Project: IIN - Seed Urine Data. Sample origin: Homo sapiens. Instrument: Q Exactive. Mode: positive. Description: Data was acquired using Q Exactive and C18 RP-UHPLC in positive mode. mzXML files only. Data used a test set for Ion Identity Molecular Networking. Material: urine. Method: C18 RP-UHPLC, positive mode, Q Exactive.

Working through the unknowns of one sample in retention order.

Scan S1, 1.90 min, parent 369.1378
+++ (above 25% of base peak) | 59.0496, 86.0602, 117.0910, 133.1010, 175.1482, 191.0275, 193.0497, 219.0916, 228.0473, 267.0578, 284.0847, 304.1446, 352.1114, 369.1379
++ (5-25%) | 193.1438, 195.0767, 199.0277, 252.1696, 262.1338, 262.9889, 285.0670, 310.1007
Losses from the precursor: NH3 to 352.1114. Formula candidates: C19H21N4O2S+ 0.53. If right, neutral C19H20N4O2S, [M+H]+. If C19H21N4O2S+: main product ions: 352.1114 C19H18N3O2S+, 310.1007 C17H16N3OS+, 304.1446 C19H18N3O+, 284.0847 C15H14N3OS+, 267.0578 C15H11N2OS+, 262.1338 C17H16N3+, 228.0473 C13H10NOS+, 199.0277 C6H7N4O2S+, 191.0275 C9H7N2OS+, 133.1010 C10H13+, 117.0910 C6H13O2+, 86.0602 C4H8NO+, 59.0496 C3H7O+.

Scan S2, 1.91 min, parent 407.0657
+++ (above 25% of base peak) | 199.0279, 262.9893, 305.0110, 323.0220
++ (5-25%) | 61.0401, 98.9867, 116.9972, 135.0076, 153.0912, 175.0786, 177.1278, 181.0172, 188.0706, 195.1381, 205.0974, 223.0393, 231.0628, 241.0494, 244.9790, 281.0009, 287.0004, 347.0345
Not annotated.

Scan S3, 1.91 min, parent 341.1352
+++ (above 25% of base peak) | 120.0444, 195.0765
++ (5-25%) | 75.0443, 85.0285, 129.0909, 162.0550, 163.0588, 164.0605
Best ion formula, uncertain: C15H21N2O7+. Confidence 0.61.
Possible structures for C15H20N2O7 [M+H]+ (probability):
CC1OC(Nc2ccccc2C(=O)NCC(=O)O)C(O)C(O)C1O (in silico) 15%
not listed 85%
Peaks:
75.0443 = C3H7O2+
85.0285 = C4H5O2+
120.0444 = C7H6NO+
129.0909 = C7H13O2+
162.0550 = C9H8NO2+
195.0765 = C9H11N2O3+

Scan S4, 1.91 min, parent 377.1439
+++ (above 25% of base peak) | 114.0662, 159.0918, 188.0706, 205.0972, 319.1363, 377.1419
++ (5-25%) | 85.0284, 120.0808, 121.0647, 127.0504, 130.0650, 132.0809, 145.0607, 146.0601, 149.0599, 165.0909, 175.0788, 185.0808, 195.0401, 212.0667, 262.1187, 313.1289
Low-mass fragments fit 159.0918 C10H11N2+, 145.0607 C5H9N2O3+, 132.0809 C9H10N+, 130.0650 C9H8N+, 127.0504 C5H7N2O2+, 121.0647 C8H9O+, 120.0808 C8H10N+, 114.0662 C4H8N3O+, 85.0284 C4H5O2+. Possible markers: 159.0918 (tryptophan immonium), 120.0808 (phenylalanine immonium).

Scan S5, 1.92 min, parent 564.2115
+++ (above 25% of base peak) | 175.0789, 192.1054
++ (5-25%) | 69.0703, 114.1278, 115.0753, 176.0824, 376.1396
Low-mass fragments fit 115.0753 C6H11O2+, 114.1278 C7H16N+, 69.0703 C5H9+.

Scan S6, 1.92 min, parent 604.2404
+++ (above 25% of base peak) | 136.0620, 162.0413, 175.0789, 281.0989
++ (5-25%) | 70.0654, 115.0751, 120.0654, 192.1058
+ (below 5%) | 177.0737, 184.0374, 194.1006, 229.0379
Low-mass fragments fit 120.0654 C4H10NO3+, 70.0654 C4H8N+.

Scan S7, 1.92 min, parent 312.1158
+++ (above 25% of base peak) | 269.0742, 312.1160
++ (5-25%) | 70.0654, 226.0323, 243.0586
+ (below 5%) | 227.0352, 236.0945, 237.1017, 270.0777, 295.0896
Tentatively 6-piperazin-1-ylbenzo[b][1,4]benzothiazepin-2-ol, Oc1ccc2c(c1)Sc1ccccc1C(N1CCNCC1)=N2 (C17H17N3OS, [M+H]+). Confidence 0.68.
Possible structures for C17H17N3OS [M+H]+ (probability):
6-piperazin-1-ylbenzo[b][1,4]benzothiazepin-2-ol, Oc1ccc2c(c1)Sc1ccccc1C(N1CCNCC1)=N2 68%
6-piperazin-1-ylbenzo[b][1,4]benzothiazepin-9-ol, Oc1ccc2c(c1)Sc1ccccc1N=C2N1CCNCC1 5%
not listed 27%
Peaks:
70.0654 = C4H8N+
226.0323 = C13H8NOS+ (loss of C4H10N2)
237.1017 = C15H13N2O+ (loss of C2H5NS)
243.0586 = C13H11N2OS+ (loss of C4H7N)
269.0742 = C15H13N2OS+ (loss of C2H5N)
295.0896 = C17H15N2OS+ (loss of NH3)
312.1160 = precursor

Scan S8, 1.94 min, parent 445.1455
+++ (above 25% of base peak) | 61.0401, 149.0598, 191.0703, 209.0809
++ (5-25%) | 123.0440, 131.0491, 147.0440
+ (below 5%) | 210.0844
Formula candidates: C18H25N2O11+ 0.66; C19H29N2O6S2+ 0.08. If right, neutral C18H24N2O11, [M+H]+. If C18H25N2O11+: assigned ions: 209.0809 C11H13O4+, 191.0703 C11H11O3+, 149.0598 C9H9O2+, 147.0440 C9H7O2+, 131.0491 C9H7O+, 123.0440 C7H7O2+.
